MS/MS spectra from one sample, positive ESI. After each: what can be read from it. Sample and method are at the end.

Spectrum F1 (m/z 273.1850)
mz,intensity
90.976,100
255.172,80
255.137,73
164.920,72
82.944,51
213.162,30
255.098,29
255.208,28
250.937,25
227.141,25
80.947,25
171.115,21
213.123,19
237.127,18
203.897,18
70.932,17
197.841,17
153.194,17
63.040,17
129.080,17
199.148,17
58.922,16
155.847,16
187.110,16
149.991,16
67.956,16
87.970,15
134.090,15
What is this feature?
Ion formula probably C18H25O2+. Retention 0.6 min.

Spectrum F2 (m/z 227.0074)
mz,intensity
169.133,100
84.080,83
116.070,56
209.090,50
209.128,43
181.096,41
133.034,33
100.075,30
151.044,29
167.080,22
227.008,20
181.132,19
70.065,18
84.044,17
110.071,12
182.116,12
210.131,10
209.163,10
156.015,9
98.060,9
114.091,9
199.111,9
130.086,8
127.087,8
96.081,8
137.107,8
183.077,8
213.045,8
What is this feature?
No confident match or formula. Retention 0.6 min.

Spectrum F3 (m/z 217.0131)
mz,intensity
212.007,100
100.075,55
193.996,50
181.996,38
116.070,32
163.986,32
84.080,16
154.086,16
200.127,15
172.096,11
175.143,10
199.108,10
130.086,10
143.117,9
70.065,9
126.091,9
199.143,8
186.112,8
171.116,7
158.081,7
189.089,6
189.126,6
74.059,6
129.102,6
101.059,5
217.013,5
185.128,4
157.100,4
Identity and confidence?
Not annotated. Retention 0.6 min.

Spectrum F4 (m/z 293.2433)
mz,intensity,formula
160.132,100,C8H18NO2+ (piece *CCN(CC(C)O)CC(C)O)
293.242,19,C14H33N2O4+ precursor
Identity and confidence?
Likely Edetol, CC(O)CN(CCN(CC(C)O)CC(C)O)CC(C)O (C14H32N2O4, [M+H]+). Retention 0.9 min.
Candidates for C14H32N2O4 [M+H]+, with the chance of each: Edetol, CC(O)CN(CCN(CC(C)O)CC(C)O)CC(C)O, p=0.90; something else, p=0.10

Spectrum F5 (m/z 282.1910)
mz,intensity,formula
282.191,100,C12H28NO6+ precursor
176.127,44,C8H18NO3+
136.061,5,
264.120,4,
264.083,2,
132.101,2,C6H14NO2+
70.065,2,
238.140,2,
222.075,1,
156.076,1,
222.113,1,
152.055,1,
87.043,1,
114.090,1,
182.080,1,
167.081,1,
101.059,1,
196.096,1,
116.069,1,
236.104,1,
220.154,1,
Which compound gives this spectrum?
Ion formula probably C12H28NO6+. Retention 1.0 min.

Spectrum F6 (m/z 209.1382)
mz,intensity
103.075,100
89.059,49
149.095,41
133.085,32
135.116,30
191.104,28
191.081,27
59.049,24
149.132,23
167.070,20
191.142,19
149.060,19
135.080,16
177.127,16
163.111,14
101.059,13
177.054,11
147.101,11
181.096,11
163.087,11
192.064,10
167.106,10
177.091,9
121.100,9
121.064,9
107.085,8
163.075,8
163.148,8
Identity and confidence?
By mass alone: 147.101 C7H15O3+, 133.085 C6H13O3+, 103.075 C5H11O2+, 89.059 C4H9O2+, 59.049 C3H7O+. Possible markers: 133.085 (polyethylene glycol unit), 89.059 (polyethylene glycol unit). Retention 1.2 min.

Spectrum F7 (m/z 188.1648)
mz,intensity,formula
188.164,100,C10H22NO2+ precursor
106.086,15,C4H12NO2+ (C6H10 lost)
88.075,2,C4H10NO+
170.117,2,
109.101,1,C8H13+ (C2H9NO2 lost)
152.106,1,
168.056,1,
160.074,1,
142.086,1,
114.066,1,
83.085,1,C6H11+
146.059,1,
140.062,1,
170.081,1,
126.043,1,
Which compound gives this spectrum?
[M+H]+ of C10H21NO2; best candidate, uncertain: Cyclohexyldiethanolamine, OCCN(CCO)C1CCCCC1. Class: Organonitrogen compounds. Retention 1.5 min.
Candidates for C10H21NO2 [M+H]+, with the chance of each: Cyclohexyldiethanolamine, OCCN(CCO)C1CCCCC1, p=0.65; something else, p=0.35

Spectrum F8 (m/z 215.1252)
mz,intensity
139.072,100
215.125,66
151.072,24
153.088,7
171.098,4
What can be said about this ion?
Tentatively 2-N,4-N-bis(methoxymethyl)-1,3,5-triazine-2,4,6-triamine, COCNc1nc(N)nc(NCOC)n1 or a related isomer (C7H14N6O2, [M+H]+). Retention 1.6 min.
Candidates for C7H14N6O2 [M+H]+, with the chance of each: 2-N,2-N-bis(methoxymethyl)-1,3,5-triazine-2,4,6-triamine, COCN(COC)c1nc(N)nc(N)n1, p=0.30; 2-N,4-N-bis(methoxymethyl)-1,3,5-triazine-2,4,6-triamine, COCNc1nc(N)nc(NCOC)n1, p=0.30; something else, p=0.40

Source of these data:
Source given for the study: environmental samples
MS platform: LTQ Orbitrap Elite
Run details: latitude and longitude as deposited: 32.55 N, 117.08 W; method: LC-MS/MS positive mode, LTQ Orbitrap Elite; material: seawater or river water; site: Tijuana River; extract: PPL solid-phase extraction; setting: river water (Tijuana River)
Title: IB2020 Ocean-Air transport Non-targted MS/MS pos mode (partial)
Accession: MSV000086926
